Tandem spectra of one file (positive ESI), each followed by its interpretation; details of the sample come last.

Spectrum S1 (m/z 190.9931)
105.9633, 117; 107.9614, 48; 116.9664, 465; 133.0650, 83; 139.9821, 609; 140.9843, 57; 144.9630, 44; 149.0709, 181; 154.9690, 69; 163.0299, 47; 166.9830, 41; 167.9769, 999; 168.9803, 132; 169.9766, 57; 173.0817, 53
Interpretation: Likely inorganic or metal-containing ion. Elutes at 1.4 min.

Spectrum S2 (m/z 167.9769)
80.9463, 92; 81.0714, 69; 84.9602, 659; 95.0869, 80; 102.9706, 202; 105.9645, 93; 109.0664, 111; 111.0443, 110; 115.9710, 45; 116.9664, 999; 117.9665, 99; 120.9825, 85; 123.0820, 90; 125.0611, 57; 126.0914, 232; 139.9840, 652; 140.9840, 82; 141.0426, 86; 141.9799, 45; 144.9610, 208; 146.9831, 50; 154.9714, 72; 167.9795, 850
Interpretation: Likely inorganic or metal-containing ion. Elutes at 1.4 min.

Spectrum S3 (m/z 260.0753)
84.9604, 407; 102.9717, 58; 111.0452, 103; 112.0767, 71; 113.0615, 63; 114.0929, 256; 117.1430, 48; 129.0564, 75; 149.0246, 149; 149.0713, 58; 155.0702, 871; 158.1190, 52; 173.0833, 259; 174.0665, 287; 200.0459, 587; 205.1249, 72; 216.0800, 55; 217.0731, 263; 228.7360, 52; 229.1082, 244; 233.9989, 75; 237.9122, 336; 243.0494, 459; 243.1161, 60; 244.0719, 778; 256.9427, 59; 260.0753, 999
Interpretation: Ion formula probably C9H11N5NaO3+. A better scan would help confirm this. Elutes at 1.5 min.

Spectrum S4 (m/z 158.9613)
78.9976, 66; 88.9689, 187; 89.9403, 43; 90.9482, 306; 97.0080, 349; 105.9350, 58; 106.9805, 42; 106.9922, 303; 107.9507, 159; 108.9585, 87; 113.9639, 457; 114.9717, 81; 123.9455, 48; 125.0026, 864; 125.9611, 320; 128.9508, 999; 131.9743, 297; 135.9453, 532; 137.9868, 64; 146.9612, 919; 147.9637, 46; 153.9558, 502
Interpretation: Likely inorganic or metal-containing ion. Elutes at 1.6 min.

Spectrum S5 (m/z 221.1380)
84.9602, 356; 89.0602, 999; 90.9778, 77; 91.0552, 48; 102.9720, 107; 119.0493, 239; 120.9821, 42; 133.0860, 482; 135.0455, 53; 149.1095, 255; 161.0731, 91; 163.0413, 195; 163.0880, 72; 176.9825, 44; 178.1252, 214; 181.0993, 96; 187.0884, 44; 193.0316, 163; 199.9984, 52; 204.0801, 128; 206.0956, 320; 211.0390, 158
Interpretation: C10H21O5+; most likely C10H20O5 as [M+H]+. No structure assigned. Elutes at 1.5 min.

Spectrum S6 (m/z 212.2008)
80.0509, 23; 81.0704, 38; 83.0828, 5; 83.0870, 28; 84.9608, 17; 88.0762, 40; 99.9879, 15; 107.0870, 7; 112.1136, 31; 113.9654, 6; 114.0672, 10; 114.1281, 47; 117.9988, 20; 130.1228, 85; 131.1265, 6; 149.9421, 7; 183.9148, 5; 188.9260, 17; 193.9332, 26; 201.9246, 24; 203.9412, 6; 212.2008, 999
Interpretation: C13H26NO+; most likely C13H25NO as [M+H]+. No structure assigned. Elutes at 1.4 min.

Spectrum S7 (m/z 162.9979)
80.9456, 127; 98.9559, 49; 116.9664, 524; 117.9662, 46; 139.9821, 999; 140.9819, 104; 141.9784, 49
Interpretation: Likely inorganic or metal-containing ion. Elutes at 1.7 min.

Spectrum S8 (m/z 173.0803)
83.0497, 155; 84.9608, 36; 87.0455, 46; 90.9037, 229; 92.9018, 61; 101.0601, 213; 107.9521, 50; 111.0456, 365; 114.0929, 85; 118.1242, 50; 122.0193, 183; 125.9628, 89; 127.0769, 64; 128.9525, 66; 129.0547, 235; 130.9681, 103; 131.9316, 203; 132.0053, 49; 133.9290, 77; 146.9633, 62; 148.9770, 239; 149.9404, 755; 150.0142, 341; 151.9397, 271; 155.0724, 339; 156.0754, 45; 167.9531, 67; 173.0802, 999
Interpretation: Ion formula probably C8H13O4+. A better scan would help confirm this. Some main peaks are unassigned, so the spectrum may be mixed. Elutes at 1.6 min.

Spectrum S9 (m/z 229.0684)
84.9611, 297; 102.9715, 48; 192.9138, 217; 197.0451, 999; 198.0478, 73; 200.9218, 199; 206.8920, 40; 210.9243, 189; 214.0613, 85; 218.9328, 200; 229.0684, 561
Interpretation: Ion formula probably C8H14NaO6+. This spectrum alone may not be enough to confirm it. Elutes at 1.5 min.

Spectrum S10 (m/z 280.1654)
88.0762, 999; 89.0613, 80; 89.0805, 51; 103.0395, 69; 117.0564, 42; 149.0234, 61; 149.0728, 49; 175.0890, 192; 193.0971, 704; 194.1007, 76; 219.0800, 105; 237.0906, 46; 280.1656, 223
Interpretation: Small ions: 103.0395 C4H7O3+, 88.0762 C4H10NO+. Formula candidates: C14H22N3O3+ 0.17. Elutes at 1.7 min.

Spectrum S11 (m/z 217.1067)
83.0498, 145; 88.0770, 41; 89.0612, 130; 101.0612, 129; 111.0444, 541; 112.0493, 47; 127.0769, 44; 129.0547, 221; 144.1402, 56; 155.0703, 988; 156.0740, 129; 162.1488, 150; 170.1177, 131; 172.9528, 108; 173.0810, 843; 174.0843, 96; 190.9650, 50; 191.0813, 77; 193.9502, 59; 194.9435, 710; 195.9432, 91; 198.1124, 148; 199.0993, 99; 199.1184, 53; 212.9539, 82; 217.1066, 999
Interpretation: Tentatively Lactone G (AA-DEG), O=C1CCCCC(=O)OCCOCCO1 (C10H16O5, [M+H]+). A better scan would help confirm this. Elutes at 1.6 min.
Structure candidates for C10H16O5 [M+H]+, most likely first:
- Lactone G (AA-DEG), O=C1CCCCC(=O)OCCOCCO1 (0.58)
- other (0.42)
Assigned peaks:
- 83.0498: C5H7O+
- 111.0444: C6H7O2+
- 129.0547: C6H9O3+ (C4H8O2 lost)
- 173.0810: C8H13O4+ (C2H4O lost)
- 217.1066: precursor

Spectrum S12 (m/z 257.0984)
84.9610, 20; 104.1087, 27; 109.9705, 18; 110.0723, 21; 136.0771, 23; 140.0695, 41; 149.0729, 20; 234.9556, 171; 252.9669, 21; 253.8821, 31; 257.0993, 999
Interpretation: Ion formula probably C10H18NaO6+. Another ion of the same compound would help confirm this. Elutes at 1.6 min.

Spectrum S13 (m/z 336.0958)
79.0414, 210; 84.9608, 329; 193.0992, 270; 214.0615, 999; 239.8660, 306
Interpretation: Ion formula probably C16H15N3NaO4+. Elutes at 1.5 min.
Structure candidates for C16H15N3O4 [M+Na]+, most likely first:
- Mitonafide, CN(C)CCN1C(=O)c2cccc3cc([N+](=O)[O-])cc(c23)C1=O (0.14)
- other (0.86)
Assigned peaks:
- 79.0414: C5H5N+•
- 214.0615: C11H8N3O2+

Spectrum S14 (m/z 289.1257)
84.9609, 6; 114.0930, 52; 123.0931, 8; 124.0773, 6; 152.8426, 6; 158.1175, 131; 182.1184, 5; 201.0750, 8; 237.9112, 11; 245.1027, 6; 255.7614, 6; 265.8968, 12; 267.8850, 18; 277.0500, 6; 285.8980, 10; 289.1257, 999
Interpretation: Ion formula probably C11H22NaO7+. Another ion of the same compound would help confirm this. Elutes at 1.6 min.

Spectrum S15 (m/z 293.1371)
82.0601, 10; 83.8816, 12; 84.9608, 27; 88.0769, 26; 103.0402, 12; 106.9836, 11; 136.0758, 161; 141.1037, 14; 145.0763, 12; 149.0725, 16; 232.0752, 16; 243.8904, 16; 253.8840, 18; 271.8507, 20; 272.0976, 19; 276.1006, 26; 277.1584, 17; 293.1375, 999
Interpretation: C15H18N4NaO+; most likely C15H18N4O as [M+Na]+. No structure assigned. Another ion of the same compound would help confirm this. Elutes at 1.7 min.
Assigned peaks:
- 136.0758: C8H10NO+
- 145.0763: C9H9N2+
- 232.0752: C14H11NNaO+ (CH7N3 lost)
- 293.1375: precursor

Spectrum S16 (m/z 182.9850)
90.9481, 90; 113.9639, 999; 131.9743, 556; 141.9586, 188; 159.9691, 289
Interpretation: Likely inorganic or metal-containing ion. Elutes at 1.4 min.

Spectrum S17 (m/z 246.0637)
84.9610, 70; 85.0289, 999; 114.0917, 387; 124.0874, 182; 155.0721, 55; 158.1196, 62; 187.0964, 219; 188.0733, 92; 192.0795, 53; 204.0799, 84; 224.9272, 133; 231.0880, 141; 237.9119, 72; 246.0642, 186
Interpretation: Ion formula probably C10H13KN3O2+. Another ion of the same compound would help confirm this. Elutes at 1.4 min.
Assigned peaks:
- 85.0289: C4H5O2+
- 114.0917: C6H12NO+
- 124.0874: C6H10N3+
- 246.0642: precursor

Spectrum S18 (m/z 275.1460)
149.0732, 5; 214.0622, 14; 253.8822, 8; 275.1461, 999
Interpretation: Composition C11H24NaO6+; not identified further. Another ion of the same compound would help confirm this. Elutes at 1.7 min.

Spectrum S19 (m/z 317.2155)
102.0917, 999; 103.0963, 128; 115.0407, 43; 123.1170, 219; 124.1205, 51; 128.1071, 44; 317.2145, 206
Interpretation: C16H30NO5+; most likely C16H29NO5 as [M+H]+. No structure assigned. What was isolated is the M+1 isotope of that ion. Elutes at 1.7 min.

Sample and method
Organism: Homo sapiens
Mass spectrometer: Q Exactive
Study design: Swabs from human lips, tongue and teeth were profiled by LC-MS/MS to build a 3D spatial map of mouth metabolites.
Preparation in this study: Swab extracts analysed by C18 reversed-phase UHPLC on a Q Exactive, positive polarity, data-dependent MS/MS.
Method: C18 RP-UHPLC, Q Exactive, positive mode
Material: mouth swab
Study: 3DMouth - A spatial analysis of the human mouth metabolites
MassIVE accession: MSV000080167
